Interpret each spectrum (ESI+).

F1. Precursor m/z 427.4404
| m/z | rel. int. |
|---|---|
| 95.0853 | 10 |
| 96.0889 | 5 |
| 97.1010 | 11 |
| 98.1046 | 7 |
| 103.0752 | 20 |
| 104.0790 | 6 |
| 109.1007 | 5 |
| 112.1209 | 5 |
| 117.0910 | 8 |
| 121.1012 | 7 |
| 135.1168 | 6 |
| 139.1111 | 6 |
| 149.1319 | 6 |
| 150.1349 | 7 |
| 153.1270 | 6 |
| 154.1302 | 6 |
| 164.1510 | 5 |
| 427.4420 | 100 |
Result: Fragments with one fitting formula: 149.1319 C11H17+, 135.1168 C10H15+, 121.1012 C9H13+, 117.0910 C6H13O2+, 109.1007 C8H13+, 103.0752 C5H11O2+, 97.1010 C7H13+, 95.0853 C7H11+. RT = 3827 s

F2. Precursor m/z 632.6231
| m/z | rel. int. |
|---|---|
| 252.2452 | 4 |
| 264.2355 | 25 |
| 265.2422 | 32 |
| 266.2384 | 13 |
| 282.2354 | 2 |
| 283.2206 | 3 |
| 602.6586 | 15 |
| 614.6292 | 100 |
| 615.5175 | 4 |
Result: Ion formula probably C42H80NO2+. The selected precursor is its M+2 isotope peak. RT = 3828 s

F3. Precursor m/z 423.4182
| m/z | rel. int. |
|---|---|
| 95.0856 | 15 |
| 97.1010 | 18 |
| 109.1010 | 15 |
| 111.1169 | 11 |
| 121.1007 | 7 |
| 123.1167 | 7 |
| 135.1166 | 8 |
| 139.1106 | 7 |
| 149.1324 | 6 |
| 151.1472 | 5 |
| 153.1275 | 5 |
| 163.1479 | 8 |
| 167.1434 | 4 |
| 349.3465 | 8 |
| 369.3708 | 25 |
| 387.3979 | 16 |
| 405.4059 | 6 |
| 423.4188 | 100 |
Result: A weak lead: FA 28:1, C28H54O2, [M+H]+. RT = 3831 s.
Peaks:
- 95.0856: C7H11+
- 97.1010: C7H13+
- 109.1010: C8H13+
- 111.1169: C8H15+
- 121.1007: C9H13+
- 123.1167: C9H15+
- 135.1166: C10H15+
- 139.1106: C9H15O+
- 149.1324: C11H17+
- 151.1472: C11H19+
- 153.1275: C10H17O+
- 163.1479: C12H19+
- 167.1434: C11H19O+
- 349.3465: C24H45O+
- 369.3708: C24H49O2+
- 387.3979: C28H51+
- 423.4188: precursor

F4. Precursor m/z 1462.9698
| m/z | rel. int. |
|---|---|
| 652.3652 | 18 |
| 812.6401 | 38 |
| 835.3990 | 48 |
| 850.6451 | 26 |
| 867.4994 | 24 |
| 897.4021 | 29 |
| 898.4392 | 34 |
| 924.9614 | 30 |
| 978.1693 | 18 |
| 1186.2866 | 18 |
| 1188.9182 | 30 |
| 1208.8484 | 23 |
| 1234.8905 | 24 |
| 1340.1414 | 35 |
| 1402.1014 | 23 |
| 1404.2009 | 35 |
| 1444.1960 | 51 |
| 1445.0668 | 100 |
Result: Ion formula probably C81H142NO17P2+. Some main peaks are unassigned, so the spectrum may be mixed. RT = 3838 s

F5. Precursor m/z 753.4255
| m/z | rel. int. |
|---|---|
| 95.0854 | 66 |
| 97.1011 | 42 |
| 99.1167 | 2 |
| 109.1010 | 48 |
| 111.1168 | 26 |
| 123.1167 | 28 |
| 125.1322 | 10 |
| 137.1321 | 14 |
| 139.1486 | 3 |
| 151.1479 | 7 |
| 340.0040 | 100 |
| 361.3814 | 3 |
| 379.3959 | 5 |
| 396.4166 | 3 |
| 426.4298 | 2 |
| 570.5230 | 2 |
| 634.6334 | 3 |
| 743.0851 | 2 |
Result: Fragments with one fitting formula: 151.1479 C11H19+, 137.1321 C10H17+, 125.1322 C9H17+, 123.1167 C9H15+, 111.1168 C8H15+, 109.1010 C8H13+, 97.1011 C7H13+, 95.0854 C7H11+. RT = 3840 s

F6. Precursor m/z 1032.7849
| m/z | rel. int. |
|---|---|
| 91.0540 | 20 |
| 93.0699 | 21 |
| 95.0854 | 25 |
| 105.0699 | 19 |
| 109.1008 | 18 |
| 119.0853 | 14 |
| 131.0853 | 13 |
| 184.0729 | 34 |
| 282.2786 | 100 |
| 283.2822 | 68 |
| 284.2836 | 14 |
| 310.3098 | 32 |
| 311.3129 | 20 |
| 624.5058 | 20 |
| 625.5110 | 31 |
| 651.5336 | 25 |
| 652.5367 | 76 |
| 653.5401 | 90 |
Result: Ion formula probably C61H109NO9P+. The selected precursor is its M+2 isotope peak. RT = 3855 s

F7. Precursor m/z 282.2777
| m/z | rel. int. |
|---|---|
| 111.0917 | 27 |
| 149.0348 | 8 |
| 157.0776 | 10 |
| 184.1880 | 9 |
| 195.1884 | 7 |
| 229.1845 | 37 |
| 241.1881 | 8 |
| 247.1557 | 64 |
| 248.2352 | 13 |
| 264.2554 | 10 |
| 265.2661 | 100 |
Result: Ion formula probably C18H36NO+. Some main peaks are unassigned, so the spectrum may be mixed. RT = 3859 s

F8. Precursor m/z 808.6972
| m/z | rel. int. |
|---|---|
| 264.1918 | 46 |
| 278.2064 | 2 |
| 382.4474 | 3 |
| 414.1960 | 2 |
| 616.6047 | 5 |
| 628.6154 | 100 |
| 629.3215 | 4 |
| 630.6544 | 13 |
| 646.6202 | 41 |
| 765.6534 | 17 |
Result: Ion C49H94NO7+, likely [M+H-H2O]+ of C49H95NO8; structure open. This scan alone may not settle the call. RT = 3859 s.
Peaks:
- 616.6047: C41H78NO2+
- 628.6154: C43H80O2+•
- 630.6544: C43H84NO+

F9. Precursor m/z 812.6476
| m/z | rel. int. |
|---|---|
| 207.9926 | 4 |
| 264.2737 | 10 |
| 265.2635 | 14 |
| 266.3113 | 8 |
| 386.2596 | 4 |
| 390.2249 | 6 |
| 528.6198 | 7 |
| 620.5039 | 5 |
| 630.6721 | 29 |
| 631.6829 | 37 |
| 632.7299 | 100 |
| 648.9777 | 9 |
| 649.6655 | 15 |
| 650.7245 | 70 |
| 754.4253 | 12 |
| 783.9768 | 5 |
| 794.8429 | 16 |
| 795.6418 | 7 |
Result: Ion formula C47H91NO7P+; adduct and structure open. This scan alone may not settle the call. Some main peaks are unassigned, so the spectrum may be mixed. RT = 3861 s

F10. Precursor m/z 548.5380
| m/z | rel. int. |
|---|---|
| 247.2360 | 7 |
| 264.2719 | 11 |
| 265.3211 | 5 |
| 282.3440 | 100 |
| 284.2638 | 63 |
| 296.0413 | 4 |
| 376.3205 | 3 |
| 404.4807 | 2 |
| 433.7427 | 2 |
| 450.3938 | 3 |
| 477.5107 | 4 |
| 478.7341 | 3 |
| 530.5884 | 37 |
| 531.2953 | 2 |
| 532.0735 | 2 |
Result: Ion formula C36H70NO2+; adduct and structure open. This scan alone may not settle the call. Some main peaks are unassigned, so the spectrum may be mixed. RT = 3867 s

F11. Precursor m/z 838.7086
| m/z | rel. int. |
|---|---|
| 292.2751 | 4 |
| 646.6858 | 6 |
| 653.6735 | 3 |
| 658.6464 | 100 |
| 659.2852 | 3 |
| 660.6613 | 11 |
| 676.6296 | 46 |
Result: Ion C50H96NO8+, likely [M+H]+ of C50H95NO8; structure open. RT = 3869 s.
Peaks:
- 646.6858: C44H88NO+
- 658.6464: C44H84NO2+

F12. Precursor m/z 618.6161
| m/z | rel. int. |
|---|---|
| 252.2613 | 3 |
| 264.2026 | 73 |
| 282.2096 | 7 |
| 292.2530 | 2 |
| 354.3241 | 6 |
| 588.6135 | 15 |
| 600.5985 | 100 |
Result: Ion formula C41H80NO2+; adduct and structure open. This scan alone may not settle the call. RT = 3882 s

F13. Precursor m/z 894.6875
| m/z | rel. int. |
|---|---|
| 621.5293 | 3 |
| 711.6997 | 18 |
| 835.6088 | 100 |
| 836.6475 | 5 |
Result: Ion formula probably C50H98NNaO8P+. This ion alone may not settle the call. RT = 3884 s

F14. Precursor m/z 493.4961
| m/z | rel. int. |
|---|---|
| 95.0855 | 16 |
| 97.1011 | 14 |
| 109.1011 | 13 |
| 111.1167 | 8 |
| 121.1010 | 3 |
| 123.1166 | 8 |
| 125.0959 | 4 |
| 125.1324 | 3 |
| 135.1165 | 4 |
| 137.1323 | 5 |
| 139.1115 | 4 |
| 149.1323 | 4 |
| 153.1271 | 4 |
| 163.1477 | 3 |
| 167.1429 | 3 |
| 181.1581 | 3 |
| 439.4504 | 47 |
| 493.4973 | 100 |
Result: Ion formula probably C33H65O2+. This ion alone may not settle the call. RT = 3886 s.
Peaks:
- 95.0855: C7H11+
- 97.1011: C7H13+
- 109.1011: C8H13+
- 111.1167: C8H15+
- 121.1010: C9H13+
- 123.1166: C9H15+
- 125.0959: C8H13O+
- 125.1324: C9H17+
- 135.1165: C10H15+
- 137.1323: C10H17+
- 139.1115: C9H15O+
- 149.1323: C11H17+
- 153.1271: C10H17O+
- 163.1477: C12H19+
- 167.1429: C11H19O+
- 181.1581: C12H21O+
- 439.4504: C29H59O2+
- 493.4973: precursor

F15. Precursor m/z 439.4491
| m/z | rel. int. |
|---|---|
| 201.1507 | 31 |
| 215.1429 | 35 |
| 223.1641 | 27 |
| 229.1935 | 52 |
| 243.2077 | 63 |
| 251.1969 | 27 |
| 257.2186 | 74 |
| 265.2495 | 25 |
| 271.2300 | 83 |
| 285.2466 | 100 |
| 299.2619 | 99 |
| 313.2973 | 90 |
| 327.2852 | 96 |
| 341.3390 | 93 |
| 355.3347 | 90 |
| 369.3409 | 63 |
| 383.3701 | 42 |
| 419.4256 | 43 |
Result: Ion formula C29H59O2+; adduct and structure open. This scan alone may not settle the call. Some main peaks are unassigned, so the spectrum may be mixed. RT = 3887 s

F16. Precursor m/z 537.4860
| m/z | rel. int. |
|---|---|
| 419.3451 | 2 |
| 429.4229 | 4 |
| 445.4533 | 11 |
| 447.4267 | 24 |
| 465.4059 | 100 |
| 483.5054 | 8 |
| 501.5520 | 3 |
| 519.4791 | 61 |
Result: Ion formula probably C34H65O4+. Some main peaks are unassigned, so the spectrum may be mixed. RT = 3894 s

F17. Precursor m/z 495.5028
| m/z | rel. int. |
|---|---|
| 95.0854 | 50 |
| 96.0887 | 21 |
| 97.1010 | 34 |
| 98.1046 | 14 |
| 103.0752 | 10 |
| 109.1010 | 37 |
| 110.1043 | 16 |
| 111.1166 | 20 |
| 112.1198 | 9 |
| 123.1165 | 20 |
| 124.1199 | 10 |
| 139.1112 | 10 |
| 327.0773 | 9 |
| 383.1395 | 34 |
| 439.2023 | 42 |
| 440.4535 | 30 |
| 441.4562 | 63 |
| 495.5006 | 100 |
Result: Fragments with one fitting formula: 123.1165 C9H15+, 111.1166 C8H15+, 109.1010 C8H13+, 103.0752 C5H11O2+, 97.1010 C7H13+, 95.0854 C7H11+. RT = 3897 s

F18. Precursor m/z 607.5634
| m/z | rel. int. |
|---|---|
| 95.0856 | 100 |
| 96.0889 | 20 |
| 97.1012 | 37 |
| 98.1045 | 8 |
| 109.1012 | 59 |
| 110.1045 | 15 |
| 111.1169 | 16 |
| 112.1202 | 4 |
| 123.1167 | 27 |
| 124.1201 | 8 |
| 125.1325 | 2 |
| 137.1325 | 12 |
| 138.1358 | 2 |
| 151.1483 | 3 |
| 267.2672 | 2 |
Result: Ion formula C39H75O4+; adduct and structure open. RT = 3907 s.
Peaks:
- 95.0856: C7H11+
- 97.1012: C7H13+
- 109.1012: C8H13+
- 111.1169: C8H15+
- 123.1167: C9H15+
- 137.1325: C10H17+

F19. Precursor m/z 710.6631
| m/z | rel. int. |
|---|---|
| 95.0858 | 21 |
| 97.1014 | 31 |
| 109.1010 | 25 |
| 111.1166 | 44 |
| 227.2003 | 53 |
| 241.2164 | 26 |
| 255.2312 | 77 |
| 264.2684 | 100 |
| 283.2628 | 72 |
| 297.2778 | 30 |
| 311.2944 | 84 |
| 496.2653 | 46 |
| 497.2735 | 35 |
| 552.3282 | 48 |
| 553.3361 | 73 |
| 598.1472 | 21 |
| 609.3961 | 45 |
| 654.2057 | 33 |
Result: Ion formula probably C44H88NO5+. RT = 3916 s.
Peaks:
- 95.0858: C7H11+
- 97.1014: C7H13+
- 109.1010: C8H13+
- 111.1166: C8H15+
- 227.2003: C14H27O2+
- 241.2164: C15H29O2+
- 255.2312: C16H31O2+
- 264.2684: C18H34N+
- 283.2628: C18H35O2+
- 297.2778: C19H37O2+
- 311.2944: C20H39O2+

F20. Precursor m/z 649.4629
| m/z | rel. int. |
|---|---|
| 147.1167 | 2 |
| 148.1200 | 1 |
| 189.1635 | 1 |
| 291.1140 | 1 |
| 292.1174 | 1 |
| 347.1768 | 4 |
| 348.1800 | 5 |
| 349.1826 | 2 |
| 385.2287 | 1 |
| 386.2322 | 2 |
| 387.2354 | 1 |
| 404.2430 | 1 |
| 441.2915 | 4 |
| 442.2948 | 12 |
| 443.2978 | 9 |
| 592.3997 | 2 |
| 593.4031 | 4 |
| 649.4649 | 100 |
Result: Neutral losses: C4H8 to 593.4031. Fragments with one fitting formula: 147.1167 C11H15+. RT = 3919 s

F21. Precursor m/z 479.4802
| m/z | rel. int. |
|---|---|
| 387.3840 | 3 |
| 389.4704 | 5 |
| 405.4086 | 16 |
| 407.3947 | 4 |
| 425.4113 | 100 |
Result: Ion formula C32H63O2+; adduct and structure open. This scan alone may not settle the call. Some main peaks are unassigned, so the spectrum may be mixed. RT = 3929 s

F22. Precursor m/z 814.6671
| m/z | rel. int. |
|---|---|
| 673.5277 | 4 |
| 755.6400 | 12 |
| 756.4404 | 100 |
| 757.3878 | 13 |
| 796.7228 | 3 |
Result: Ion formula probably C54H88NO4+. This scan alone may not settle the call. Some main peaks are unassigned, so the spectrum may be mixed. RT = 3935 s

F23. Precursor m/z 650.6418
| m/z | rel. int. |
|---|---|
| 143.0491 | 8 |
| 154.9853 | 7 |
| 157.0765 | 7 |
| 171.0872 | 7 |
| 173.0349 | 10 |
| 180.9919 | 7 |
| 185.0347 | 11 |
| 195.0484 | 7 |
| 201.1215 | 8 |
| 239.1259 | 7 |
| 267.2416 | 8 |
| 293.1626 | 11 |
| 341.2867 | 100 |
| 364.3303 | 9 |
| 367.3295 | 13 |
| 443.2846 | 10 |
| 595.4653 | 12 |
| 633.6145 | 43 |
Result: Ion formula probably C42H84NO3+. This scan alone may not settle the call. RT = 3937 s

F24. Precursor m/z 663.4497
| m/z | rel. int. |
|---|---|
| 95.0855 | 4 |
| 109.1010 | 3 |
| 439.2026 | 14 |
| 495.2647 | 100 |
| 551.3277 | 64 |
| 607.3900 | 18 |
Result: Likely Tris(2,4-di-tert-butylphenyl)phosphate, CC(C)(C)c1ccc(OP(=O)(Oc2ccc(C(C)(C)C)cc2C(C)(C)C)Oc2ccc(C(C)(C)C)cc2C(C)(C)C)c(C(C)(C)C)c1 (C42H63O4P, [M+H]+). RT = 3941 s.
Ranked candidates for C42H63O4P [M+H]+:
- Tris(2,4-di-tert-butylphenyl)phosphate, CC(C)(C)c1ccc(OP(=O)(Oc2ccc(C(C)(C)C)cc2C(C)(C)C)Oc2ccc(C(C)(C)C)cc2C(C)(C)C)c(C(C)(C)C)c1 (0.80)
- tris(3,5-ditert-butylphenyl) phosphate, CC(C)(C)c1cc(OP(=O)(Oc2cc(C(C)(C)C)cc(C(C)(C)C)c2)Oc2cc(C(C)(C)C)cc(C(C)(C)C)c2)cc(C(C)(C)C)c1 (0.04)
- not listed (0.16)
Peaks:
- 439.2026: C26H32O4P+
- 495.2647: C30H40O4P+
- 551.3277: C34H48O4P+
- 607.3900: C38H56O4P+

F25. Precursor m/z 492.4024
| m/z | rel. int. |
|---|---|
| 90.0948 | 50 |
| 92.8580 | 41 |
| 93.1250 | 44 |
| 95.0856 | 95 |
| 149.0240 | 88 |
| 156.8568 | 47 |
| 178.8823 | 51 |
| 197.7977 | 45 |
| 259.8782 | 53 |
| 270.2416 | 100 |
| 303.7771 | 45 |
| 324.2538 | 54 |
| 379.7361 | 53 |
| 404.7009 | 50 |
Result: Ion formula probably C30H54NO4+. RT = 3944 s

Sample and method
Species: Mus musculus
Mass spectrometer: LTQ Orbitrap Velos
Preparation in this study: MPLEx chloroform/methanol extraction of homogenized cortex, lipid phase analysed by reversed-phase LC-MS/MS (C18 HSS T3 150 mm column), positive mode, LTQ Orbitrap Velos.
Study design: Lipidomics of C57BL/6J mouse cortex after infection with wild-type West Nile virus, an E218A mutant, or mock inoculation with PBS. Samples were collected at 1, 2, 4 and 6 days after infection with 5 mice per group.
Treatment: mock (PBS)
Extract: MPLEx chloroform/methanol, lipid phase
Method: LC-MS/MS lipidomics, positive mode, C18 150 mm
Strain: C57BL/6J
Material: brain cortex
Time: 1 days
Title: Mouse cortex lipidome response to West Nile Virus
